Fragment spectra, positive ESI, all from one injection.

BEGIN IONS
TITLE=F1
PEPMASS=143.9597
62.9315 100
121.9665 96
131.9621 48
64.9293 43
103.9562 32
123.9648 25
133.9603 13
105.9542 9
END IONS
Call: Likely inorganic or metal-containing ion. Eluted at 659 s.

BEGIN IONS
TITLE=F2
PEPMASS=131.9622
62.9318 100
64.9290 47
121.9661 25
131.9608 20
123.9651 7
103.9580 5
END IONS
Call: Likely inorganic or metal-containing ion. Eluted at 687 s.

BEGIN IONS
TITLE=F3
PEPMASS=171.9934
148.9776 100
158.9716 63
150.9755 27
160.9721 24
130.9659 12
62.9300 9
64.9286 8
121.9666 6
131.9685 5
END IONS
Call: Likely inorganic or metal-containing ion. Eluted at 731 s.

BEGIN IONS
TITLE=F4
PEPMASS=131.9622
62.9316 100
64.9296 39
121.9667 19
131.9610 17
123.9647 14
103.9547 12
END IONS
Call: Likely inorganic or metal-containing ion. Eluted at 657 s.

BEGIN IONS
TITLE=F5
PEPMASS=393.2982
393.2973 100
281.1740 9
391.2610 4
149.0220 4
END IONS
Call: Tentatively Di(2-ethylhexyl) adipate, CCCCC(CC)COC(=O)CCCCC(=O)OCC(CC)CCCC or a related isomer (C22H42O4, [M+Na]+). Eluted at 642 s.
Possible structures for C22H42O4 [M+Na]+ (probability): Di(2-ethylhexyl) adipate, CCCCC(CC)COC(=O)CCCCC(=O)OCC(CC)CCCC 48% | Dioctyl adipate, CCCCCCCCOC(=O)CCCCC(=O)OCCCCCCCC 9% | something else 43%
Annotated peaks: 281.1740 = C14H26NaO4+ | 393.2973 = precursor

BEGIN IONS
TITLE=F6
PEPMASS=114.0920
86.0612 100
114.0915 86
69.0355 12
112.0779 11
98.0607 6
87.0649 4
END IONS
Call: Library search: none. No confident formula. Precursor loses C2H4 to 86.0612. Eluted at 635 s.

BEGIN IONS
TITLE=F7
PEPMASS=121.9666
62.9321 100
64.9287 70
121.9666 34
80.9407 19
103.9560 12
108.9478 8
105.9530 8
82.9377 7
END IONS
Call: Likely inorganic or metal-containing ion. Eluted at 651 s.

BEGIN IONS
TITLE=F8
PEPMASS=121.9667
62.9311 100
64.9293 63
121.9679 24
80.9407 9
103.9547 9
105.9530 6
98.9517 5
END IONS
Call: Likely inorganic or metal-containing ion. Eluted at 683 s.

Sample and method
Acquired on: maXis
Study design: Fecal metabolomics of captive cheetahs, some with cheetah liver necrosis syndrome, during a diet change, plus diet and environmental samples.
Run type: blank
Data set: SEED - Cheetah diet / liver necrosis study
